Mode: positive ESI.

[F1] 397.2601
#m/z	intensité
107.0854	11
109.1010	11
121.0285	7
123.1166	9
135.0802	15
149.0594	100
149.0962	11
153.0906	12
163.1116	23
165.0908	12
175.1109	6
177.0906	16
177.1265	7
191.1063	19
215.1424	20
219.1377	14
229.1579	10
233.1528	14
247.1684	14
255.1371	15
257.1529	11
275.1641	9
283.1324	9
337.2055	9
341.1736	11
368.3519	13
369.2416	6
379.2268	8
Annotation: Low-mass fragments fit 149.0962 C10H13O+, 123.1166 C9H15+, 109.1010 C8H13+, 107.0854 C8H11+. Retention time: 17.1 min.

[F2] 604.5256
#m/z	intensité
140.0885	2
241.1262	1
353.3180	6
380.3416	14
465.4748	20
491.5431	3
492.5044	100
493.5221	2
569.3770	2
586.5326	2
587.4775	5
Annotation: Likely inorganic or metal-containing ion. A better scan would help confirm this. Retention time: 16.8 min.

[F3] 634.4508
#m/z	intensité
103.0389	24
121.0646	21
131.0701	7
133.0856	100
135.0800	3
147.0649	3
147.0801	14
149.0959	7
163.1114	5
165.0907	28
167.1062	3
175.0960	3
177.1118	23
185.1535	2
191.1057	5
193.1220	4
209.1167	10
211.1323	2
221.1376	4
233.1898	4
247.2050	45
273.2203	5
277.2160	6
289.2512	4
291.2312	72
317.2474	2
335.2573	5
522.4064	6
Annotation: Tentatively Nonoxynol-9, CCCCCCCCCc1ccc(OCCOCCOCCOCCOCCOCCOCCOCCOCCO)cc1 (C33H60O10, [M+NH4]+). Likely class: Phenol ethers. Retention time: 17.1 min.
Peaks:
103.0389 = C4H7O3+
121.0646 = C8H9O+
131.0701 = C6H11O3+
133.0856 = C6H13O3+
147.0801 = C10H11O+
149.0959 = C10H13O+
163.1114 = C11H15O+
165.0907 = C10H13O2+
177.1118 = C8H17O4+
191.1057 = C12H15O2+
193.1220 = C12H17O2+
209.1167 = C12H17O3+
247.2050 = C17H27O+
273.2203 = C19H29O+
277.2160 = C18H29O2+
291.2312 = C19H31O2+
335.2573 = C21H35O3+
Candidates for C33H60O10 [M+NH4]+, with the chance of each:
Nonoxynol-9, CCCCCCCCCc1ccc(OCCOCCOCCOCCOCCOCCOCCOCCOCCO)cc1 (0.65)
CCC(C)CC(C)(CC)c1ccc(OCCOCCOCCOCCOCCOCCOCCOCCOCCO)cc1 (0.06)
CCC(C)CCC(CC)c1ccc(OCCOCCOCCOCCOCCOCCOCCOCCOCCO)cc1 (0.05)
CCCCCCC(C)(C)c1ccc(OCCOCCOCCOCCOCCOCCOCCOCCOCCO)cc1 (0.04)
none of these (0.20)

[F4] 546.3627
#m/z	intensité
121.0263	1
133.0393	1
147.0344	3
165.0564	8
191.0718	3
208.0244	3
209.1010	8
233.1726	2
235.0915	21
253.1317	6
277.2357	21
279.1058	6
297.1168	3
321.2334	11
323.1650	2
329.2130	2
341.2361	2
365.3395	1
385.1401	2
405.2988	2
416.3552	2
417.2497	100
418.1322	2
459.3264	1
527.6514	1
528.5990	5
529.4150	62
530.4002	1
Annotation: Likely formula C28H48O9 ([M+NH4]+, ion C28H52NO9+). Likely class: Benzene and substituted derivatives. A better scan would help confirm this. Retention time: 16.8 min.
Peaks:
209.1010 = C8H17O6+
277.2357 = C15H33O4+
279.1058 = C11H19O8+
417.2497 = C21H37O8+
Candidates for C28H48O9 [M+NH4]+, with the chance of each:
CC(C)(C)CC(C)(C)c1ccc(OCCOCCOCCOCCOCCOCCOCC(=O)O)cc1 (in silico) (0.19)
none of these (0.81)

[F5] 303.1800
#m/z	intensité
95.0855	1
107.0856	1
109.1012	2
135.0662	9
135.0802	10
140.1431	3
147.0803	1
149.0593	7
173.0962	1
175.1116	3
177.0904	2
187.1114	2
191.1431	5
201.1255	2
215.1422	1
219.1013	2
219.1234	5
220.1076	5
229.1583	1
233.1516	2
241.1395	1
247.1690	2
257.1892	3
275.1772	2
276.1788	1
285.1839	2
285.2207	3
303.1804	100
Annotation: Low-mass fragments fit 140.1431 C9H18N+, 109.1012 C8H13+, 107.0856 C8H11+, 95.0855 C7H11+. Ranked ion formulas (unconfirmed): C16H23N4O2+ (84% of fragment height). Retention time: 16.8 min.

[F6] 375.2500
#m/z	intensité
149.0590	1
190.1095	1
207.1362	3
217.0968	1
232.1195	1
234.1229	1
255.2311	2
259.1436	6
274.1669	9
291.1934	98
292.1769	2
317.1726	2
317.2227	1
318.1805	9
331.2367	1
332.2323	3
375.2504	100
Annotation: Ion formula probably C21H36NaO4+. Another ion of the same compound would help confirm this. Retention time: 16.6 min.

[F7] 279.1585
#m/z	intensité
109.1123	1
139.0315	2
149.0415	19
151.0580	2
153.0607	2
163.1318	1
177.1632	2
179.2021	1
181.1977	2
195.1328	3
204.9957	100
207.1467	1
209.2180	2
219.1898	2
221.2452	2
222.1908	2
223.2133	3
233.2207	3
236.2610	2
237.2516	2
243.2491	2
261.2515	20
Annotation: Composition C16H23O4+; not identified further. A better scan would help confirm this. Much of the strong signal is not assigned to this ion. Retention time: 16.5 min.

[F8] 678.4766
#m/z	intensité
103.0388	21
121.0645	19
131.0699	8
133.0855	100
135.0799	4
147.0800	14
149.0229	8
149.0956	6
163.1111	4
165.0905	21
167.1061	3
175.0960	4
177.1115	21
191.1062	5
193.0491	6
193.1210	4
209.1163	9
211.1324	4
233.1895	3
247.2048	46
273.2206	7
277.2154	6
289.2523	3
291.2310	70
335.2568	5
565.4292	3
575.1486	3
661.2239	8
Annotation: [M+NH4]+ of C35H64O11; a weak lead is CCCCCCCCCc1ccc(OCCOCCOCCOCCOCCOCCOCCOCCOCCOCCO)cc1 or something close to it. Likely class: Phenol ethers. Retention time: 16.9 min.
Peaks:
103.0388 = C4H7O3+
121.0645 = C8H9O+
131.0699 = C6H11O3+
133.0855 = C6H13O3+
147.0800 = C10H11O+
149.0229 = C8H5O3+
149.0956 = C10H13O+
163.1111 = C11H15O+
165.0905 = C10H13O2+
175.0960 = C8H15O4+
177.1115 = C8H17O4+
191.1062 = C12H15O2+
193.0491 = C10H9O4+
209.1163 = C12H17O3+
247.2048 = C17H27O+
273.2206 = C19H29O+
277.2154 = C18H29O2+
291.2310 = C19H31O2+
335.2568 = C21H35O3+
Candidates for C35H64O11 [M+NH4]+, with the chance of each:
CCCCCCCCCc1ccc(OCCOCCOCCOCCOCCOCCOCCOCCOCCOCCO)cc1 (0.34)
CC(C)CC(C)CC(C)c1ccc(OCCOCCOCCOCCOCCOCCOCCOCCOCCOCCO)cc1 (0.06)
CCC(C)CCC(CC)c1ccc(OCCOCCOCCOCCOCCOCCOCCOCCOCCOCCO)cc1 (0.06)
CCCCCCC(C)(C)c1ccc(OCCOCCOCCOCCOCCOCCOCCOCCOCCOCCO)cc1 (0.04)
CC(C)CCCCCCc1ccc(OCCOCCOCCOCCOCCOCCOCCOCCOCCOCCO)cc1 (0.03)
none of these (0.47)

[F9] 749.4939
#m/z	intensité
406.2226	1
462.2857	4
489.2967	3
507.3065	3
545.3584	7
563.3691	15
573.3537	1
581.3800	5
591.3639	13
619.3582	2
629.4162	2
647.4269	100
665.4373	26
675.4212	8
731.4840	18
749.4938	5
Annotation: Mass differences fit H2O to 731.4840. Ranked ion formulas (unconfirmed): C46H69O8+ (93% of fragment height); C41H69N2O10+ (100% of fragment height). If right, neutral C46H68O8, [M+H]+. Under C46H69O8+: assigned ions: 731.4840 C46H67O7+, 675.4212 C42H59O7+, 665.4373 C41H61O7+, 647.4269 C41H59O6+, 591.3639 C37H51O6+, 581.3800 C36H53O6+, 563.3691 C36H51O5+, 545.3584 C36H49O4+. Retention time: 16.4 min.

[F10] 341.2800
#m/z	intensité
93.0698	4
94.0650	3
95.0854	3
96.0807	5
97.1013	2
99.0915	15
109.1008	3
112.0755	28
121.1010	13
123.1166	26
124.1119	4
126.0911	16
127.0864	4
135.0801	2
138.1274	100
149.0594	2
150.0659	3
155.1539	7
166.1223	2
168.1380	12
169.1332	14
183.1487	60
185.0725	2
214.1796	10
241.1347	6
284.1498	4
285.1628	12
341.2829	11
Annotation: Ion formula probably C19H37N2O3+. Retention time: 16.8 min.
Peaks:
96.0807 = C6H10N+
99.0915 = C5H11N2+
112.0755 = C6H10NO+
121.1010 = C9H13+
123.1166 = C9H15+
126.0911 = C7H12NO+
138.1274 = C9H16N+
155.1539 = C9H19N2+
168.1380 = C10H18NO+
169.1332 = C9H17N2O+
183.1487 = C10H19N2O+
214.1796 = C12H24NO2+
341.2829 = C19H37N2O3+ (precursor)

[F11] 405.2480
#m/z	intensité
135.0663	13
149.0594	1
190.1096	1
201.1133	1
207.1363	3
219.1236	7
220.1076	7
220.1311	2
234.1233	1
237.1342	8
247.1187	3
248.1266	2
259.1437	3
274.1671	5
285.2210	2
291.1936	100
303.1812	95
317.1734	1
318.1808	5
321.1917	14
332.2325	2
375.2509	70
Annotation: Ranked ion formulas (unconfirmed): C21H33N4O4+ (100% of fragment height). Retention time: 16.6 min.

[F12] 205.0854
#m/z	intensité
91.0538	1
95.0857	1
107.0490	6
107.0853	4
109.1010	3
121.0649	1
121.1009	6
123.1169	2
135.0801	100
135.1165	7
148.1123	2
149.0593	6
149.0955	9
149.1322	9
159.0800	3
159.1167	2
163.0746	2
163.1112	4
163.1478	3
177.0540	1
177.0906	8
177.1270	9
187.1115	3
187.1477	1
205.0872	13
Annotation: Ion formula probably C12H13O3+. Retention time: 16.8 min.
Peaks:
107.0490 = C7H7O+ (loss of C5H6O2)
121.1009 = C9H13+ (loss of C3O3)
135.0801 = C9H11O+ (loss of C3H2O2)
149.0593 = C9H9O2+ (loss of C3H4O)
149.0955 = C10H13O+ (loss of C2O2)
177.0906 = C11H13O2+ (loss of CO)
205.0872 = C12H13O3+ (precursor)

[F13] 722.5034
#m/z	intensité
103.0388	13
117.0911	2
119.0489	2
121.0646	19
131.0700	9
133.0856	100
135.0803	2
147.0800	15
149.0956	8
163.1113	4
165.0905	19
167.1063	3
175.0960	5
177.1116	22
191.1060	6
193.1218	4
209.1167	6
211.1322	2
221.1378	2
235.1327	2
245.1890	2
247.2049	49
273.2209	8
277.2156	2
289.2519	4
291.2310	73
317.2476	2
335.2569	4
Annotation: [M+NH4]+ of C37H68O12; a weak lead is CCCCCCCCCc1ccc(OCCOCCOCCOCCOCCOCCOCCOCCOCCOCCOCCO)cc1 or something close to it. Likely class: Phenol ethers. Retention time: 16.5 min.
Peaks:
103.0388 = C4H7O3+
121.0646 = C8H9O+
131.0700 = C6H11O3+
133.0856 = C6H13O3+
147.0800 = C10H11O+
149.0956 = C10H13O+
163.1113 = C11H15O+
165.0905 = C10H13O2+
175.0960 = C8H15O4+
177.1116 = C8H17O4+
191.1060 = C12H15O2+
193.1218 = C12H17O2+
209.1167 = C12H17O3+
247.2049 = C17H27O+
273.2209 = C19H29O+
291.2310 = C19H31O2+
Candidates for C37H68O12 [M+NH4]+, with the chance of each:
CCCCCCCCCc1ccc(OCCOCCOCCOCCOCCOCCOCCOCCOCCOCCOCCO)cc1 (0.39)
CCCCCCC(C)(C)c1ccc(OCCOCCOCCOCCOCCOCCOCCOCCOCCOCCOCCO)cc1 (0.05)
CCC(C)CCC(CC)c1ccc(OCCOCCOCCOCCOCCOCCOCCOCCOCCOCCOCCO)cc1 (0.05)
CCCCCC(C)(CC)c1ccc(OCCOCCOCCOCCOCCOCCOCCOCCOCCOCCOCCO)cc1 (0.04)
none of these (0.47)

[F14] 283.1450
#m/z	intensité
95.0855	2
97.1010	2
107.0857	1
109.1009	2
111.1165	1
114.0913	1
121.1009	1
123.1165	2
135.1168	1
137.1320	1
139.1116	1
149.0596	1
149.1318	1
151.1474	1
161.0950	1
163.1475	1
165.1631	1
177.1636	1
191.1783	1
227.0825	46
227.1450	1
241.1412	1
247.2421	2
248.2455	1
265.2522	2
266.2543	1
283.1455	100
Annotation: Mass differences fit C4H8 to 227.0825. Low-mass fragments fit 95.0855 C7H11+. Ranked ion formulas (unconfirmed): C16H24ClO2+ (81% of fragment height). Retention time: 17.0 min.

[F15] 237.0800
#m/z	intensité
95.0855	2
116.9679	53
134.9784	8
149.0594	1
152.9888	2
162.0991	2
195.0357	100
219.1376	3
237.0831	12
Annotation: Reads as calcium adduct ion (CaC8H21O3S+). Retention time: 16.9 min.

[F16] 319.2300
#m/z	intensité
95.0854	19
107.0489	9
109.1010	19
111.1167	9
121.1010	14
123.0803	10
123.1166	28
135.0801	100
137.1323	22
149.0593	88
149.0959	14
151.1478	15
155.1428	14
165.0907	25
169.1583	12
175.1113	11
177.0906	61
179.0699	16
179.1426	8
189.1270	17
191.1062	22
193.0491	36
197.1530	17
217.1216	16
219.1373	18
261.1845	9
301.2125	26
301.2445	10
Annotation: Low-mass fragments fit 111.1167 C8H15+, 109.1010 C8H13+, 95.0854 C7H11+. Retention time: 16.5 min.

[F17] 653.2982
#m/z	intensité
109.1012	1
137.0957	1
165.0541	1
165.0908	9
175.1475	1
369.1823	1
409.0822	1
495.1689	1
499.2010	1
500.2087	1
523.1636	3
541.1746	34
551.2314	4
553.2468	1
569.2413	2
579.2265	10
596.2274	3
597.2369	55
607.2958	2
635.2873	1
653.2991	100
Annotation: Mass differences fit C4H8 to 597.2369. Ranked ion formulas (unconfirmed): C29H49O16+ (98% of fragment height). If right, neutral C29H48O16, [M+H]+. Under C29H49O16+: peaks explained: 597.2369 C25H41O16+, 579.2265 C25H39O15+, 551.2314 C24H39O14+, 541.1746 C21H33O16+, 523.1636 C21H31O15+, 165.0908 C10H13O2+. Retention time: 17.1 min.

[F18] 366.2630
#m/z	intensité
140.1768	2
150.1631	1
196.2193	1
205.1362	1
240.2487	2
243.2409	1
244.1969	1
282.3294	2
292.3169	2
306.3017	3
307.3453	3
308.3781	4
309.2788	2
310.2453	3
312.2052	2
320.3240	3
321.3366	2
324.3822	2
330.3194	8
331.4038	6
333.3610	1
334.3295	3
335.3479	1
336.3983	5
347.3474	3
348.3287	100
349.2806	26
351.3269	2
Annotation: Ion formula probably C21H36NO4+. A better scan would help confirm this. Much of the strong signal is not assigned to this ion. Retention time: 17.2 min.

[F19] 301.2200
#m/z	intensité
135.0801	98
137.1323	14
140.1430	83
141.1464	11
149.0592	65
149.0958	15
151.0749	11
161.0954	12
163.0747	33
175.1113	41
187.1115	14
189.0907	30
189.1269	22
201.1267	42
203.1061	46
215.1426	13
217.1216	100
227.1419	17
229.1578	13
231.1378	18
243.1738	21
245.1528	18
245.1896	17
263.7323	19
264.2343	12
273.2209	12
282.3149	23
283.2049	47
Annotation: Low-mass fragments fit 137.1323 C10H17+. Retention time: 17.0 min.

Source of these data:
Source: Homo sapiens
MS platform: LTQ Orbitrap Velos
Run details: material: primary human airway epithelial cells; time: 0 h; treatment: mock infection; method: lipidomics LC-MS/MS positive mode, HSS T3 column, LTQ Orbitrap Velos
Dataset: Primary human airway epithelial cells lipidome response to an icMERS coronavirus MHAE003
